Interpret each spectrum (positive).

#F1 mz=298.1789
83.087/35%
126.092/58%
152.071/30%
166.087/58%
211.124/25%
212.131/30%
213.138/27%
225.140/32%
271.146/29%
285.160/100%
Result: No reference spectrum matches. No formula scored well. By mass alone: 83.087 C6H11+. Observed at 4.7 min.

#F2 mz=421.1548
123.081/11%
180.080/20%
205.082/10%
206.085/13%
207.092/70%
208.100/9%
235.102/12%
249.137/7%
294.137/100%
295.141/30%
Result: [M+H]+ of C22H21ClN6O; best candidate, uncertain: Losartan Carboxaldehyde, CCCCc1nc(Cl)c(C=O)n1Cc1ccc(-c2ccccc2-c2nn[nH]n2)cc1. Observed at 4.5 min.
Peaks: 294.137 C16H16N5O+; 235.102 C13H16ClN2+; 207.092 C14H11N2+; 206.085 C14H10N2+•
Chance of each structure for C22H21ClN6O [M+H]+: Losartan Carboxaldehyde, CCCCc1nc(Cl)c(C=O)n1Cc1ccc(-c2ccccc2-c2nn[nH]n2)cc1, p=0.58; other, p=0.42

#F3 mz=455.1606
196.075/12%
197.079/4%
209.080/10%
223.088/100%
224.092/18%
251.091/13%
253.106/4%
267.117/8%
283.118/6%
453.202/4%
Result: Ion formula probably C22H24ClN6O3+. Observed at 4.1 min.
Peaks: 223.088 C14H11N2O+; 196.075 C7H15ClNO3+
Chance of each structure for C22H23ClN6O3 [M+H]+: CC(O)CCc1nc(Cl)c(CO)n1Cc1ccc(-c2ccccc2-c2nn[nH]n2)c(O)c1 (in silico), p=0.05; CCCC(O)c1nc(Cl)c(CO)n1Cc1ccc(-c2cc(O)ccc2-c2nn[nH]n2)cc1 (in silico), p=0.03; CCCC(O)c1nc(Cl)c(CO)n1Cc1ccc(-c2ccccc2-c2nn[nH]n2)c(O)c1 (in silico), p=0.03; other, p=0.89

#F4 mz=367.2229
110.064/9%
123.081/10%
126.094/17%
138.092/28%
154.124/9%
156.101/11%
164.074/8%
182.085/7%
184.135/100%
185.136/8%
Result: Ion C19H31N2O5+, likely [M+H]+ of C19H30N2O5; structure open. A better scan would help confirm this. Observed at 4.5 min.
Peaks: 184.135 C10H18NO2+; 154.124 C9H16NO+; 138.092 C8H12NO+

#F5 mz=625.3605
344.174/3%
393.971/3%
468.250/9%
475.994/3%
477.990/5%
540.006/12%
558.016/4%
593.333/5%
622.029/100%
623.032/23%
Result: Ion formula C34H49N4O7+; adduct and structure open. A better scan would help confirm this. Much of the strong signal is not assigned to this ion. Observed at 4.6 min.

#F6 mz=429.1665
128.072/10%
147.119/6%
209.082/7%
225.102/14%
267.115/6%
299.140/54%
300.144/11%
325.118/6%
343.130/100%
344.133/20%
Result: Ion formula probably C25H26NaO5+. Another ion of the same compound would help confirm this. Observed at 4.8 min.

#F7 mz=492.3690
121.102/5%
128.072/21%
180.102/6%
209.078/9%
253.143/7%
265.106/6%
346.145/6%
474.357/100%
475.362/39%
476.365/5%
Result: Ion formula probably C29H50NO5+. A better scan would help confirm this. Observed at 4.5 min.

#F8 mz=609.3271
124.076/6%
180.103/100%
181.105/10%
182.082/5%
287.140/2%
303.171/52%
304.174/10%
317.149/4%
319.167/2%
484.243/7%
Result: Ion C33H45N4O7+, likely [M+H]+ of C33H44N4O7; structure open. Likely class: Tetrapyrroles and derivatives. Observed at 5.0 min.
Peaks: 303.171 C17H23N2O3+; 182.082 C9H12NO3+; 180.103 C10H14NO2+; 124.076 C7H10NO+
Chance of each structure for C33H44N4O7 [M+H]+: CCC1=C(C)C(Cc2[nH]c(Cc3[nH]c(CC4NC(=O)C(C)=C4CCO)c(C)c3CCC(=O)O)c(CCC(=O)O)c2C)NC1=O, p=0.30; CC=C1C(=O)NC(Cc2[nH]c(Cc3[nH]c(=CC4NC(=O)C(C)C4CC)c(=CO)c3CCC(=O)O)c(CCC(=O)O)c2C)C1C, p=0.04; CCC1C(=O)NC(Cc2[nH]c(Cc3[nH]c(C=C4NC(=O)C(C)C4CC)c(C)c3CCC(=O)O)c(CCC(=O)O)c2C)C1=CO, p=0.04; other, p=0.62

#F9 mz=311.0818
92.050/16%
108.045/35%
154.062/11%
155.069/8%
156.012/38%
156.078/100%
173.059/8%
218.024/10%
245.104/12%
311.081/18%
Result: [M+H]+ of C12H14N4O4S, probably Sulfadimethoxine, COc1cc(NS(=O)(=O)c2ccc(N)cc2)nc(OC)n1. Observed at 4.3 min.
Peaks: 311.081 precursor; 245.104 C12H13N4O2+ (loss of H2O2S); 218.024 C6H8N3O4S+ (loss of C6H7N); 156.078 C6H10N3O2+; 156.012 C6H6NO2S+; 154.062 C6H8N3O2+; 108.045 C6H6NO+; 92.050 C6H6N+
Chance of each structure for C12H14N4O4S [M+H]+: Sulfadimethoxine, COc1cc(NS(=O)(=O)c2ccc(N)cc2)nc(OC)n1, p=0.79; sulphamoprine, COc1cc(OC)nc(NS(=O)(=O)c2ccc(N)cc2)n1, p=0.09; Sulfadoxine, COc1ncnc(NS(=O)(=O)c2ccc(N)cc2)c1OC, p=0.05; other, p=0.07

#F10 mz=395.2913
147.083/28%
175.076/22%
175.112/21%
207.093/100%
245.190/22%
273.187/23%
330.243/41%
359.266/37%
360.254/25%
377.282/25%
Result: Ion formula probably C22H39N2O4+. A better scan would help confirm this. Observed at 5.3 min.

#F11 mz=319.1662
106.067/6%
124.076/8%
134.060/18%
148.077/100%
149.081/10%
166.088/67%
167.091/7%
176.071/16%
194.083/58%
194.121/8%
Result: Ion C17H23N2O4+, likely [M+H]+ of C17H22N2O4; structure open. Observed at 4.4 min.
Peaks: 194.083 C10H12NO3+; 176.071 C10H10NO2+; 166.088 C9H12NO2+; 148.077 C9H10NO+; 134.060 C8H8NO+; 124.076 C7H10NO+; 106.067 C7H8N+

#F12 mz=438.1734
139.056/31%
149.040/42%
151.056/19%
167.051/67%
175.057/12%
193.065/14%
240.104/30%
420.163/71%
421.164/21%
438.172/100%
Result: Ion formula probably C22H26F2NO6+. Observed at 3.9 min.
Peaks: 438.172 precursor; 420.163 C22H24F2NO5+ (loss of H2O); 193.065 C14H9O+
Chance of each structure for C22H25F2NO6 [M+H]+: OC1CC(C(O)CNCC(O)C2CC(O)c3cc(F)ccc3O2)Oc2ccc(F)cc21, p=0.17; Oc1cc2c(cc1F)OC(C(O)CNCC(O)C1CC(O)c3cc(F)ccc3O1)CC2, p=0.03; Oc1ccc2c(c1F)CCC(C(O)CNCC(O)C1CC(O)c3cc(F)ccc3O1)O2, p=0.03; other, p=0.77

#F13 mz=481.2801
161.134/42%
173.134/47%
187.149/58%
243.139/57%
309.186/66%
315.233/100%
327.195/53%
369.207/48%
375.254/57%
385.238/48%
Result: Ion formula probably C26H41O8+. Observed at 4.6 min.
Peaks: 385.238 C24H33O4+ (loss of C2H8O4); 375.254 C23H35O4+; 369.207 C23H29O4+; 315.233 C21H31O2+; 243.139 C16H19O2+; 187.149 C14H19+; 173.134 C13H17+; 161.134 C12H17+

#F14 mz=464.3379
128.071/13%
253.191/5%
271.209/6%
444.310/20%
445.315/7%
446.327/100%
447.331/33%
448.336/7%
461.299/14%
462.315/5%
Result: Ion formula probably C27H46NO5+. Another ion of the same compound would help confirm this. Observed at 3.9 min.
Peaks: 446.327 C27H44NO4+ (loss of H2O); 271.209 C19H27O+; 128.071 C6H10NO2+

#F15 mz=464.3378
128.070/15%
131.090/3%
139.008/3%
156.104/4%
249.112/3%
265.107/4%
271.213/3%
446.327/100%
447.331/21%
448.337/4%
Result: Ion C27H46NO5+, likely [M+H]+ of C27H45NO5; structure open. Observed at 3.7 min.
Peaks: 446.327 C27H44NO4+ (loss of H2O); 128.070 C6H10NO2+

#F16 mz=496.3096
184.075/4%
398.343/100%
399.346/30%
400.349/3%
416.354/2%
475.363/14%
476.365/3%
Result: Ion formula probably C27H46NO5S+. Observed at 4.6 min.
Peaks: 398.343 C27H44NO+ (loss of H2O4S)

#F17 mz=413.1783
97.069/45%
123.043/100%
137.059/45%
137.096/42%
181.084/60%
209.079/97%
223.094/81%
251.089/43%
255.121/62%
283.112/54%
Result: Ion formula probably C21H27F2O6+. Observed at 5.0 min.
Peaks: 251.089 C14H13F2O2+; 181.084 C11H11F2+; 137.096 C9H13O+
Chance of each structure for C21H26F2O6 [M+H]+: Fluocinolone, CC12C=CC(=O)C=C1C(F)CC1C3CC(O)C(O)(C(=O)CO)C3(C)CC(O)C12F, p=0.47; other, p=0.53

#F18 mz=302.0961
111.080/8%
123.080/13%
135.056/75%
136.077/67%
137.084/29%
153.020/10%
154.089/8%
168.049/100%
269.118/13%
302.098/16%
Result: [M+H]+ of C15H15N3O2S; best candidate, uncertain: Cc1c[nH]c(CSc2nc3ccc(O)cc3[nH]2)c(C)c1=O. Observed at 2.0 min.
Peaks: 302.098 precursor; 269.118 C15H15N3O2+•; 168.049 C8H10NOS+; 137.084 C8H11NO+•; 136.077 C8H10NO+; 135.056 C7H7N2O+
Chance of each structure for C15H15N3O2S [M+H]+: Cc1c[nH]c(CSc2nc3ccc(O)cc3[nH]2)c(C)c1=O, p=0.55; COc1ccnc(CSc2nc3c(O)cccc3[nH]2)c1C (in silico), p=0.04; other, p=0.41

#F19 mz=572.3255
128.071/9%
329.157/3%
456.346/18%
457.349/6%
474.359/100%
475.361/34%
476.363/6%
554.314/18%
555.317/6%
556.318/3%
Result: Ion formula probably C29H50NO8S+. Observed at 4.0 min.
Peaks: 554.314 C29H48NO7S+ (loss of H2O); 474.359 C29H48NO4+ (loss of H2O4S); 128.071 C6H10NO2+

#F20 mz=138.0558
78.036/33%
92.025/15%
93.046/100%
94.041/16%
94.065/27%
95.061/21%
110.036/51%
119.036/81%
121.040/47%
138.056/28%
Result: Ion formula C7H8NO2+; adduct and structure open. A better scan would help confirm this. Observed at 0.3 min.

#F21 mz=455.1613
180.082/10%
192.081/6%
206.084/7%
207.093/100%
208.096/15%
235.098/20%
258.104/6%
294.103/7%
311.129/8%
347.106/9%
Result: Ion C22H24ClN6O3+, likely [M+H]+ of C22H23ClN6O3; structure open. Observed at 4.3 min.
Peaks: 347.106 C20H16ClN4+; 207.093 C14H11N2+; 180.082 C13H10N+
Chance of each structure for C22H23ClN6O3 [M+H]+: CC(O)CC(O)c1nc(Cl)c(CO)n1Cc1ccc(-c2ccccc2-c2nn[nH]n2)cc1 (in silico), p=0.17; other, p=0.83

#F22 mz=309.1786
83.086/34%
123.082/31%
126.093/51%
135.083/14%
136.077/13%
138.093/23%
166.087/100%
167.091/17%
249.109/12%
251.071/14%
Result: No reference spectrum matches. Tentative formulas, best first: C11H25N4O6+ (score 0.21, explains 72%). By mass alone: 138.093 C8H12NO+, 126.093 C7H12NO+, 83.086 C6H11+. Observed at 4.1 min.

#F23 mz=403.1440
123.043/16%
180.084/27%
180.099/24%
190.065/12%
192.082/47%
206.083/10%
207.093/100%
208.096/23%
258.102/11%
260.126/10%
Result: [M+H-H2O]+ of C22H21ClN6O; a weak lead is Losartan Carboxaldehyde, CCCCc1nc(Cl)c(C=O)n1Cc1ccc(-c2ccccc2-c2nn[nH]n2)cc1 or something close to it. Another ion of the same compound would help confirm this. Observed at 4.9 min.
Peaks: 207.093 C14H11N2+; 192.082 C14H10N+

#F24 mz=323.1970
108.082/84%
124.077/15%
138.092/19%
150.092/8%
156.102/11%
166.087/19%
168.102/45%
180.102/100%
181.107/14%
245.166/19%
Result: Ion formula probably C17H27N2O4+. Observed at 4.2 min.
Peaks: 245.166 C15H21N2O+ (loss of C2H6O3); 180.102 C10H14NO2+; 168.102 C9H14NO2+; 166.087 C9H12NO2+; 156.102 C8H14NO2+; 150.092 C9H12NO+; 138.092 C8H12NO+; 124.077 C7H10NO+; 108.082 C7H10N+

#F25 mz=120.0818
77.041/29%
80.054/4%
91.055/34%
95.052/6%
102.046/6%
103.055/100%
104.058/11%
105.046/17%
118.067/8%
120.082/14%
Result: Ion formula probably C8H10N+. A better scan would help confirm this. Observed at 0.5 min.
Peaks: 120.082 precursor; 103.055 C8H7+ (loss of NH3); 91.055 C7H7+ (loss of CH3N)

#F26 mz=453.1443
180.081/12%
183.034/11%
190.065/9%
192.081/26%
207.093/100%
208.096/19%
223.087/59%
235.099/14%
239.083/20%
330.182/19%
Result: Ion C22H22ClN6O3+, likely [M+H]+ of C22H21ClN6O3; structure open. Observed at 4.4 min.
Peaks: 235.099 C14H11N4+; 207.093 C14H11N2+; 190.065 C14H8N+; 183.034 C8H8ClN2O+; 180.081 C13H10N+

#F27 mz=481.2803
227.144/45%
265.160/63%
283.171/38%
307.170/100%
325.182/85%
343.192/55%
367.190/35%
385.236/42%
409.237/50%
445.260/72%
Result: Ion formula probably C26H41O8+. A better scan would help confirm this. Observed at 4.6 min.
Peaks: 445.260 C26H37O6+ (loss of 2 H2O); 367.190 C23H27O4+; 227.144 C16H19O+

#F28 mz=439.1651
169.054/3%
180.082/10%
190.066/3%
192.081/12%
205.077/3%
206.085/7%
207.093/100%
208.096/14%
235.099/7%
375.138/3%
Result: [M+H]+ of C22H23ClN6O2; a weak lead is CC(O)CCc1nc(Cl)c(CO)n1Cc1ccc(-c2ccccc2-c2nn[nH]n2)cc1 or something close to it. Observed at 4.5 min.
Peaks: 235.099 C14H11N4+; 207.093 C14H11N2+; 192.081 C14H10N+; 180.082 C13H10N+
Chance of each structure for C22H23ClN6O2 [M+H]+: CC(O)CCc1nc(Cl)c(CO)n1Cc1ccc(-c2ccccc2-c2nn[nH]n2)cc1, p=0.41; CCCC(O)c1nc(Cl)c(CO)n1Cc1ccc(-c2ccccc2-c2nn[nH]n2)cc1, p=0.06; other, p=0.53

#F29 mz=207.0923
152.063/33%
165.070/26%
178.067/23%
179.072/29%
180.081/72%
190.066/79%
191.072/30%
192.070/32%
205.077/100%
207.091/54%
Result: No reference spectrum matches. Tentative formulas, best first: C14H11N2+ (score 0.98, explains 72%). If right, neutral C14H10N2, [M+H]+. Under C14H11N2+: peaks explained: 190.066 C14H8N+, 180.081 C13H10N+, 178.067 C13H8N+, 165.070 C13H9+. Neutral losses: NH3 to 190.066, HCN to 180.081. Observed at 5.3 min.

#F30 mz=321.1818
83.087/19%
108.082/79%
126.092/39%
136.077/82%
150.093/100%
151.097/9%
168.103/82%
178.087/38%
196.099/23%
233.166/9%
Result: Ion formula probably C17H25N2O4+. A better scan would help confirm this. Observed at 4.5 min.
Peaks: 233.166 C14H21N2O+ (loss of C3H4O3); 196.099 C10H14NO3+; 178.087 C10H12NO2+; 168.103 C9H14NO2+; 150.093 C9H12NO+; 136.077 C8H10NO+; 126.092 C7H12NO+; 108.082 C7H10N+; 83.087 C6H11+

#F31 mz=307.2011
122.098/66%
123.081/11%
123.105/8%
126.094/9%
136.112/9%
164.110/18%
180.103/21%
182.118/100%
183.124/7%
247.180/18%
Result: Ion formula probably C17H27N2O3+. Observed at 4.9 min.
Peaks: 247.180 C15H23N2O+ (loss of C2H4O2); 182.118 C10H16NO2+; 180.103 C10H14NO2+; 136.112 C9H14N+

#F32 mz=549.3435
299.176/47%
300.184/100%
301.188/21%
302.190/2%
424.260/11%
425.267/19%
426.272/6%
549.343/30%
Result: Ion C32H45N4O4+, likely [M+H]+ of C32H44N4O4; structure open. Likely class: Tetrapyrroles and derivatives. A better scan would help confirm this. Observed at 5.1 min.
Peaks: 549.343 precursor; 424.260 C25H34N3O3+; 300.184 C18H24N2O2+•; 299.176 C18H23N2O2+

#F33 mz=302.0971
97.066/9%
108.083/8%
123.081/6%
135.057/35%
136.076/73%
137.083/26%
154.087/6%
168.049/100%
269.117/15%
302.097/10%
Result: [M+H]+ of C15H15N3O2S; best candidate, uncertain: Cc1c[nH]c(CSc2nc3ccc(O)cc3[nH]2)c(C)c1=O. Observed at 2.1 min.
Peaks: 302.097 precursor; 269.117 C15H15N3O2+•; 168.049 C8H10NOS+; 154.087 C8H12NO2+; 137.083 C8H11NO+•; 136.076 C8H10NO+; 135.057 C7H7N2O+; 97.066 C6H9O+
Chance of each structure for C15H15N3O2S [M+H]+: Cc1c[nH]c(CSc2nc3ccc(O)cc3[nH]2)c(C)c1=O, p=0.56; COc1ccnc(CSc2nc3c(O)cccc3[nH]2)c1C (in silico), p=0.04; other, p=0.40

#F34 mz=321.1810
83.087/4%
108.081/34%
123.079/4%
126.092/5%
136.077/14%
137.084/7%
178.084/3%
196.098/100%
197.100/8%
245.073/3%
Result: Ion formula probably C17H25N2O4+. A better scan would help confirm this. Observed at 4.0 min.
Peaks: 196.098 C10H14NO3+; 136.077 C8H10NO+; 126.092 C7H12NO+; 108.081 C7H10N+; 83.087 C6H11+

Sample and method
Species named by the depositors: Homo sapiens
Mass spectrometer: maXis
Study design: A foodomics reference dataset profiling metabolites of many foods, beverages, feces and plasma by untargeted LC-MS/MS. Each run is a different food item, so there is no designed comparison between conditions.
Preparation in this study: Ethanol extraction of food, fecal and plasma samples; C18 reversed-phase UHPLC, positive polarity, Bruker maXis Impact qTOF LC-MS/MS.
Run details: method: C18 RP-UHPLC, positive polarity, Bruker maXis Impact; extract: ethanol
Project: CIAO C18-LC-MS/MS Positive Polarity
Tags: fecal, plasma, food
MassIVE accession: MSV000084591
